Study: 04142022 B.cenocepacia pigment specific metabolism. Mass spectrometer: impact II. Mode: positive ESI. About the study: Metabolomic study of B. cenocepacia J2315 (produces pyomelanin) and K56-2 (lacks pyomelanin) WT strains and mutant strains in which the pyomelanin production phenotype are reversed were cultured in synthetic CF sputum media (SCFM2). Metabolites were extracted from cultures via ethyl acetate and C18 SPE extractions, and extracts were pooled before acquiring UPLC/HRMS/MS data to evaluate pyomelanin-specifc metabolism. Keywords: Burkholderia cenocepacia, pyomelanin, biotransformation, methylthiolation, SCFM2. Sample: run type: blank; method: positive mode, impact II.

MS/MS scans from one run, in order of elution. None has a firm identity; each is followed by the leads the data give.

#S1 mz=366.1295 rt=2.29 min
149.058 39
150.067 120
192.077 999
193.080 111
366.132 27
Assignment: Formula candidates: C17H24N3O2S2+ (score 0.14, explains 94%).

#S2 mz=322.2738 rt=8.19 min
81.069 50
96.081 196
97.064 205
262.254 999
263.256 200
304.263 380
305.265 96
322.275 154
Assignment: Ion formula probably C20H36NO2+. Another ion of the same compound would help confirm this.

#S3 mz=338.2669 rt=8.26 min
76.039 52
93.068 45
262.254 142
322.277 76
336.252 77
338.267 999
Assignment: The ion is C18H37NNaO3+. Another ion of the same compound would help confirm this.

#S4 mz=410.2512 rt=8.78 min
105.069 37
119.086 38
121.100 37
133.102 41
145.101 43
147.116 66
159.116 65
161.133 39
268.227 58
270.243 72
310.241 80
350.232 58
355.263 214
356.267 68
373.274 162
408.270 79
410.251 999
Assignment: Fragments with one fitting formula: 145.101 C11H13+, 121.100 C9H13+, 119.086 C9H11+.

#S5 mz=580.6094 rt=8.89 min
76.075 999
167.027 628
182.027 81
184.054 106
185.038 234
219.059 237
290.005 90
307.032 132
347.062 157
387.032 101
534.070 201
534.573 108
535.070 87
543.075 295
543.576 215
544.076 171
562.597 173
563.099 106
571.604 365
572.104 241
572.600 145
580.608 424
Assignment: Neutral losses: H2O to 562.597. Fragments with one fitting formula: 76.075 C3H10NO+.

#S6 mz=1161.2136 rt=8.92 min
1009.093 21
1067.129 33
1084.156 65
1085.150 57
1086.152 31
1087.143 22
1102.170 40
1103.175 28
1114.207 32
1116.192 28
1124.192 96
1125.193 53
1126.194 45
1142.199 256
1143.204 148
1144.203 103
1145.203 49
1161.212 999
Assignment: Neutral losses: H2O to 1143.204, 2 H2O to 1125.193, CH3NO to 1116.192.

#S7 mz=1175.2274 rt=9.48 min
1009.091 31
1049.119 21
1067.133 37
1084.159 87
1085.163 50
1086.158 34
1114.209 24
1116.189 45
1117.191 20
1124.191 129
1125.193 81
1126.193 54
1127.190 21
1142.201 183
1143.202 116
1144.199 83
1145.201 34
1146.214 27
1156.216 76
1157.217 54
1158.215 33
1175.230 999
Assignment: Neutral losses: H2O to 1157.217, CH4O to 1143.202, C3H9NO2 to 1084.159.

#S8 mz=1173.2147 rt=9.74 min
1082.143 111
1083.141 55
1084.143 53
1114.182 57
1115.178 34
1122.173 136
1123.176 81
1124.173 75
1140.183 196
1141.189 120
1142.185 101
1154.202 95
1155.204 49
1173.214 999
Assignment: Neutral losses: H2O to 1155.204, CH4O to 1141.189.

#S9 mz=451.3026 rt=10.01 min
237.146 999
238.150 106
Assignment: The ion is C24H44NaO6+.
Assigned peaks: 237.146 C12H22NaO3+

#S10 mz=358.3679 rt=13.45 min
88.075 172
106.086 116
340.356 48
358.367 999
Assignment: Likely formula C22H47NO2 ([M+H]+, ion C22H48NO2+).
Candidates, with the chance of each: 0.37 Stearyldiethanolamine, CCCCCCCCCCCCCCCCCCN(CCO)CCO as [M+H]+ | 0.16 behenic-acid, CCCCCCCCCCCCCCCCCCCCCC(=O)O as [M+NH4]+ | 0.47 other
Assigned peaks: 358.367 precursor | 340.356 C22H46NO+ | 106.086 C4H12NO2+ | 88.075 C4H10NO+

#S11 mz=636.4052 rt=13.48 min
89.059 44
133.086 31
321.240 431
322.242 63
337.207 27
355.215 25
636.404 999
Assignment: Fragments with one fitting formula: 133.086 C6H13O3+, 89.059 C4H9O2+.

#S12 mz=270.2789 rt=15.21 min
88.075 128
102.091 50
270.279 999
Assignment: Likely formula C17H35NO ([M+H]+, ion C17H36NO+).
Candidates for C17H35NO [M+H]+, with the chance of each: 0.16 Capsi-amide, CC(=O)NCCCCCCCCCCCCC(C)C | 0.04 4-(10-methyldodecyl)morpholine, CCC(C)CCCCCCCCCN1CCOCC1 | 0.03 N-pentadecylacetamide, CCCCCCCCCCCCCCCNC(C)=O | 0.77 other
Assigned peaks: 270.279 precursor | 102.091 C5H12NO+ | 88.075 C4H10NO+

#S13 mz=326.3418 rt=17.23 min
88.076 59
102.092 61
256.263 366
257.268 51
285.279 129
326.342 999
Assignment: Likely amylamine-C16:0, CCCCCCCCCCCCCCCC(=O)NCCCCC or a close isomer (C21H43NO, [M+H]+). Class: Fatty Acyls.
Candidates for C21H43NO [M+H]+, with the chance of each: 0.38 amylamine-C16:0, CCCCCCCCCCCCCCCC(=O)NCCCCC | 0.10 N-(3-methylbutyl)hexadecanamide, CCCCCCCCCCCCCCCC(=O)NCCC(C)C | 0.52 other
Assigned peaks: 326.342 precursor | 256.263 C16H34NO+ | 88.076 C4H10NO+

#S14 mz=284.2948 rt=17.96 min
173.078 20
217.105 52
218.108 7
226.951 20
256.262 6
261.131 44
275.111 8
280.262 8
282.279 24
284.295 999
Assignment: Ion formula probably C18H38NO+.
